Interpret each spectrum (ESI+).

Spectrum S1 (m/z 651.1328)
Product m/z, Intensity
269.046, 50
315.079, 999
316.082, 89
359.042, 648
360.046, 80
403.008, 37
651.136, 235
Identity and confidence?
Tentative formulas, best first: C32H27O15+ 0.28; C30H28NaO15+ 0.21. RT 0.3 min.

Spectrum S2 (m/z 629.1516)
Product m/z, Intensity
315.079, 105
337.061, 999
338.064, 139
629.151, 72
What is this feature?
Tentative formulas, best first: C30H29O15+ 0.40. RT 0.3 min.

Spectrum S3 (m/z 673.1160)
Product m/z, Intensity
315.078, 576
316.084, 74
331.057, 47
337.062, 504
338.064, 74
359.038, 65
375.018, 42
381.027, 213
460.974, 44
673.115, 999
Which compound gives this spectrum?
Possibly a dimer of the ion at 337.062. Tentative formulas, best first: C27H30O18P+ 0.12. RT 0.3 min.

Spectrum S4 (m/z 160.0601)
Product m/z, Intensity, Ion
84.953, 50, 
86.057, 76, 
88.037, 165, 
114.053, 433, 
127.056, 85, 
129.067, 80, 
132.066, 894, C5H10NO3+
133.072, 48, 
160.059, 999, precursor
What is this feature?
Ion formula C6H10NO4+; adduct and structure open. A better scan would help confirm this. (p = 0.93). RT 0.3 min.
Chance of each structure: 2-(2-oxomorpholin-4-yl)acetic acid, O=C(O)CN1CCOC(=O)C1 as [M+H]+: 0.09; N-(2-hydroxyethyl)iminodiacetic acid, O=C(O)CN(CCO)CC(=O)O as [M+H-H2O]+: 0.06; not listed: 0.85

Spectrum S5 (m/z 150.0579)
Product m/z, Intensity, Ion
87.024, 67, 
104.052, 535, C4H10NS+
128.019, 52, 
132.849, 32, 
133.010, 39, 
133.031, 784, C5H9O2S+
133.942, 69, 
150.057, 999, precursor
Which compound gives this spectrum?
Likely Methionine, CSCCC(N)C(=O)O (C5H11NO2S, [M+H]+). Class: Carboxylic acids and derivatives. (p = 0.89). RT 0.3 min.
Chance of each structure for C5H11NO2S [M+H]+: Methionine, CSCCC(N)C(=O)O: 0.89; not listed: 0.11

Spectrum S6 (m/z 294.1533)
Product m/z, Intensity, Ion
114.054, 40, C5H8NO2+
132.065, 296, C5H10NO3+
160.060, 999, C6H10NO4+
161.063, 114, 
230.139, 41, C11H20NO4+
247.093, 43, 
258.132, 33, 
276.146, 124, C12H22NO6+
Best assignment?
Ion C12H24NO7+, likely [M+H]+ of C12H23NO7; structure open. Class: Carboxylic acids and derivatives. (p = 0.77). RT 0.4 min.

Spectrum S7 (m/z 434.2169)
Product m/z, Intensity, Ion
135.001, 10, 
157.063, 22, C11H9O+
201.124, 16, 
236.814, 10, 
258.185, 281, C17H24NO+
259.188, 33, 
409.031, 12, 
431.429, 10, 
434.218, 999, precursor
Annotation?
Best ion formula, uncertain: C23H32NO7+. A better scan would help confirm this. (p = 0.74). RT 2.2 min.
Chance of each structure for C23H31NO7 [M+H]+: dextrorphan O-glucuronide, CN1CCC23CCCCC2C1Cc1ccc(OC2OC(C(=O)O)C(O)C(O)C2O)cc13: 0.24; CN1CCC23CCC1CC2CCc1ccc(OC2OC(C(=O)O)C(O)C(O)C2O)cc13: 0.03; not listed: 0.73

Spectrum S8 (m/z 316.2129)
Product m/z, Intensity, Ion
102.092, 484, C5H12NO+
123.119, 137, C9H15+
150.063, 90, 
280.977, 44, 
316.213, 999, precursor
Best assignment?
Best ion formula, uncertain: C16H30NO5+. (p = 0.51). RT 2.3 min.

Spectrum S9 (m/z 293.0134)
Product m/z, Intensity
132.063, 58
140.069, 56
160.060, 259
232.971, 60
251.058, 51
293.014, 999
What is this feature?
Likely sulfamethizole, Cc1nnc(NS(=O)(=O)c2ccc(N)cc2)s1 (C9H10N4O2S2, [M+Na]+). This ion alone may not settle the call. (p = 0.81). RT 2.5 min.

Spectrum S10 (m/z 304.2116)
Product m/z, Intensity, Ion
83.085, 65, C6H11+
85.028, 105, C4H5O2+
132.969, 44, 
143.026, 65, 
145.051, 42, C6H9O4+
161.009, 65, 
240.045, 59, 
245.138, 145, C12H21O5+
270.964, 71, 
304.213, 999, precursor
Annotation?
Ion formula C15H30NO5+; adduct and structure open. Class: Fatty Acyls. A better scan would help confirm this. (p = 0.96). RT 2.6 min.

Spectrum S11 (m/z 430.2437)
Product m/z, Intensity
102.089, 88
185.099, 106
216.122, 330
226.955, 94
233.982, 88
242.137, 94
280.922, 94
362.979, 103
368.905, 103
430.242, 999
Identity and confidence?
Ion formula C21H36NO8+; adduct and structure open. A better scan would help confirm this. RT 2.7 min.

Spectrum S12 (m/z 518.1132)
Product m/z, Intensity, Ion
203.034, 111, 
205.045, 60, 
296.049, 89, 
297.062, 91, 
324.070, 605, 
325.072, 125, 
326.066, 216, 
342.083, 524, C18H14ClFN3O+
415.072, 56, 
518.117, 999, precursor
Best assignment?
Tentatively 1-hydroxymidazolam beta-glucuronide, O=C(O)C1OC(OCc2ncc3n2-c2ccc(Cl)cc2C(c2ccccc2F)=NC3)C(O)C(O)C1O or a related isomer (C24H21ClFN3O7, [M+H]+). Class: Benzodiazepines. (p = 0.62). RT 2.8 min.
Chance of each structure for C24H21ClFN3O7 [M+H]+: 1-hydroxymidazolam beta-glucuronide, O=C(O)C1OC(OCc2ncc3n2-c2ccc(Cl)cc2C(c2ccccc2F)=NC3)C(O)C(O)C1O: 0.62; 4-hydroxymidazolam beta-glucuronide, Cc1ncc2n1-c1ccc(Cl)cc1C(c1ccccc1F)=NC2OC1OC(C(=O)O)C(O)C(O)C1O: 0.05; not listed: 0.33

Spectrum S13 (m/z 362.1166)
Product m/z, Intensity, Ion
150.093, 149, 
151.099, 127, 
166.085, 81, C9H12NO2+
168.103, 201, C9H14NO2+
195.021, 69, 
214.053, 127, C9H12NO3S+
256.125, 58, 
268.112, 77, 
298.157, 293, C17H20N3O2+
362.118, 999, precursor
Best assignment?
Tentatively Omeprazole sulfone, COc1ccc2nc(S(=O)(=O)Cc3ncc(C)c(OC)c3C)[nH]c2c1 (C17H19N3O4S, [M+H]+). Class: Benzimidazoles. (p = 0.58). RT 3.0 min.
Chance of each structure for C17H19N3O4S [M+H]+: Omeprazole sulfone, COc1ccc2nc(S(=O)(=O)Cc3ncc(C)c(OC)c3C)[nH]c2c1: 0.58; COc1c(C)cnc(CS(=O)(=O)c2nc3ccccc3n2OC)c1C: 0.09; COc1ccc2[nH]c(S(=O)Cc3ncc(C)c(OC)c3C)nc2c1O: 0.05; COc1c(C)cnc(CS(=O)c2nc3ccc(CO)cc3[nH]2)c1CO: 0.03; not listed: 0.25

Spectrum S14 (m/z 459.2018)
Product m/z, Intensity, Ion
131.038, 115, 
209.095, 112, C15H13O+
223.109, 136, 
241.123, 281, C16H17O2+
265.156, 241, C19H21O+
266.164, 140, 
283.168, 999, C19H23O2+
284.177, 152, 
371.915, 91, 
436.202, 94, 
Identity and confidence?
Best ion formula, uncertain: C25H31O8+. (p = 0.56). RT 3.2 min.

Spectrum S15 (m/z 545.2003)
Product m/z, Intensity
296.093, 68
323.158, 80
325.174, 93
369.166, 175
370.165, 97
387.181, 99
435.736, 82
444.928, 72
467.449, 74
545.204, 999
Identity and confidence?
Best ion formula, uncertain: C26H34NaO11+. A better scan would help confirm this. RT 3.2 min.

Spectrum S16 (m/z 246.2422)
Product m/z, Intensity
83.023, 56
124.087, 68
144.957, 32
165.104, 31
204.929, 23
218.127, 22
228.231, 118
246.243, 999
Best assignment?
Best ion formula, uncertain: C14H32NO2+. A better scan would help confirm this. RT 3.3 min.

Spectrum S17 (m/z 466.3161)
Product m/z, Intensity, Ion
211.144, 152, 
265.167, 108, 
337.257, 296, 
379.010, 103, 
412.284, 999, C26H38NO3+
413.288, 518, C23H41O6+
425.046, 131, 
430.296, 634, C26H40NO4+
431.304, 169, 
448.304, 135, C26H42NO5+
Identity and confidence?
Ion C26H44NO6+, likely [M+H]+ of C26H43NO6; structure open. Class: Steroids and steroid derivatives. (p = 0.77). RT 3.4 min.
Chance of each structure for C26H43NO6 [M+H]+: CC(CCC(=O)NCC(=O)O)C1CCC2C3(O)CCC4CC(O)CCC4(C)C3CC(O)C12C: 0.05; glycohyocholic acid, CC(CCC(=O)NCC(=O)O)C1CCC2C3C(O)C(O)C4CC(O)CCC4(C)C3CCC12C: 0.04; glycocholic acid, CC(CCC(=O)NCC(=O)O)C1CCC2C3C(O)CC4CC(O)CCC4(C)C3CC(O)C12C: 0.04; not listed: 0.87

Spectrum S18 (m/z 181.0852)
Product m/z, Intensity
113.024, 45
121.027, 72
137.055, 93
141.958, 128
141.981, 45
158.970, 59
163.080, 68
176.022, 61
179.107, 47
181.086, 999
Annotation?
Ion formula C10H13O3+; adduct and structure open. A better scan would help confirm this. RT 3.4 min.

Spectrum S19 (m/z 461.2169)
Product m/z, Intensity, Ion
141.018, 33, 
197.095, 62, C14H13O+
215.107, 166, C14H15O2+
243.141, 34, 
267.173, 382, C19H23O+
268.177, 87, 
285.187, 999, C19H25O2+
286.186, 164, 
What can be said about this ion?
Ion C25H33O8+, likely [M+H]+ of C25H32O8; structure open. (p = 0.84). RT 3.6 min.

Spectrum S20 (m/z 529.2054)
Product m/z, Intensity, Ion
250.813, 17, 
287.201, 16, 
307.167, 94, 
353.068, 17, 
353.172, 279, C20H26NaO4+
354.169, 38, 
371.177, 37, 
414.181, 22, 
483.187, 22, 
529.204, 999, precursor
Which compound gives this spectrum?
Best ion formula, uncertain: C26H34NaO10+. (p = 0.59). RT 3.6 min.

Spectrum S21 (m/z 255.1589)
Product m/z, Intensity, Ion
95.085, 109, 
185.130, 81, 
195.079, 109, 
195.096, 89, 
195.139, 999, C12H19O2+
196.146, 326, 
197.103, 101, 
212.974, 109, 
244.939, 99, 
255.158, 392, precursor
Annotation?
Best ion formula, uncertain: C12H24NaO4+. A better scan would help confirm this. (p = 0.80). RT 3.7 min.

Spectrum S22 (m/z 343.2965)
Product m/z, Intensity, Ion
207.122, 54, 
227.192, 119, 
240.233, 999, C15H30NO+
241.202, 71, 
241.242, 255, 
256.244, 75, 
259.088, 75, 
267.135, 112, 
301.128, 75, 
343.297, 150, precursor
What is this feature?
Best ion formula, uncertain: C19H39N2O3+. Class: Carboxylic acids and derivatives. (p = 0.85). RT 3.7 min.

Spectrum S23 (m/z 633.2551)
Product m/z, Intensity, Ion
190.088, 61, C11H12NO2+
299.139, 475, C17H19N2O3+
300.145, 72, 
301.123, 77, 
409.138, 76, 
427.144, 71, 
428.158, 84, C25H22N3O4+
429.162, 62, 
597.238, 66, C33H33N4O7+
633.257, 999, precursor
Annotation?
Best ion formula, uncertain: C33H37N4O9+. The call may need more than this one scan. (p = 0.59). RT 3.7 min.

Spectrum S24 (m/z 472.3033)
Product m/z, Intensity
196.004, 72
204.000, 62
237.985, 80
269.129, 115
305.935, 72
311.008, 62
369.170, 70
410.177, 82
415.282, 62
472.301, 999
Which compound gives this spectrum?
Ion formula C26H43NNaO5+; adduct and structure open. This ion alone may not settle the call. RT 3.7 min.

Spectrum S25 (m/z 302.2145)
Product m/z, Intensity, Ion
85.104, 156, 
125.130, 141, 
163.150, 141, C12H19+
165.165, 999, C12H21+
166.165, 225, 
189.167, 644, C11H25S+
208.180, 228, 
225.183, 141, C14H25O2+
285.188, 378, C16H29O2S+
302.212, 289, precursor
Annotation?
Ion formula C16H32NO2S+; adduct and structure open. A better scan would help confirm this. (p = 0.95). RT 3.7 min.

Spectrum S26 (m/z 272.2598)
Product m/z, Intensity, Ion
127.052, 137, 
135.002, 73, 
150.101, 38, 
254.248, 999, C16H32NO+
255.252, 113, 
256.256, 160, 
268.099, 59, 
272.257, 396, precursor
What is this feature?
Ion formula C16H34NO2+; adduct and structure open. A better scan would help confirm this. (p = 0.95). RT 3.8 min.
Chance of each structure for C16H33NO2 [M+H]+: 3-dehydrohexadecasphinganine, CCCCCCCCCCCCCC(=O)C(N)CO: 0.15; not listed: 0.85

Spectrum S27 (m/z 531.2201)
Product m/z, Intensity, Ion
223.093, 13, C10H16NaO4+
288.056, 13, 
309.180, 61, C19H26NaO2+
355.190, 319, 
356.193, 79, 
357.194, 23, 
449.200, 22, 
485.223, 21, 
521.158, 13, 
531.222, 999, precursor
Best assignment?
Ion C26H36NaO10+, likely [M+Na]+ of C26H36O10; structure open. (p = 0.85). RT 3.8 min.

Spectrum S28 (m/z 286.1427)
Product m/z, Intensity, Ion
112.075, 36, C6H10NO+
135.043, 129, C8H7O2+
148.098, 24, 
151.104, 30, 
159.045, 38, C10H7O2+
201.054, 699, C12H9O3+
202.056, 161, 
244.141, 26, 
258.916, 34, 
286.142, 999, precursor
Best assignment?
Ion formula C17H20NO3+; adduct and structure open. Class: Benzodioxoles. A better scan would help confirm this. (p = 0.92). RT 3.9 min.

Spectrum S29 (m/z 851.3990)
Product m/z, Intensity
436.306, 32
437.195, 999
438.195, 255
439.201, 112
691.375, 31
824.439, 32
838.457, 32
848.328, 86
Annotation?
Best ion formula, uncertain: C48H60NaO12+. (p = 0.67). RT 4.0 min.

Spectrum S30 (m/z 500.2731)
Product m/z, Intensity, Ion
173.022, 221, 
216.066, 110, C12H10NO3+
285.219, 114, C20H29O+
328.264, 125, C22H34NO+
338.985, 188, 
359.257, 999, C23H35O3+
437.194, 99, 
455.225, 99, C23H36O7P+
482.266, 324, C25H41NO6P+
498.260, 160, 
Best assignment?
Tentatively the lipid LPE 20:5 (C25H42NO7P, [M+H]+). A better scan would help confirm this. (p = 0.68). RT 4.1 min.

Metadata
Sample origin: Homo sapiens
Instrument: maXis
Preparation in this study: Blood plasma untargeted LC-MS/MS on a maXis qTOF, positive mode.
Run details: clinical group: after antibiotics; material: blood plasma; method: LC-MS/MS positive mode maXis; time: 120 min after dosing; treatment: probe drugs (omeprazole, dextromethorphan, caffeine, midazolam)
Study: INN - Drug Metabolism Blood
Repository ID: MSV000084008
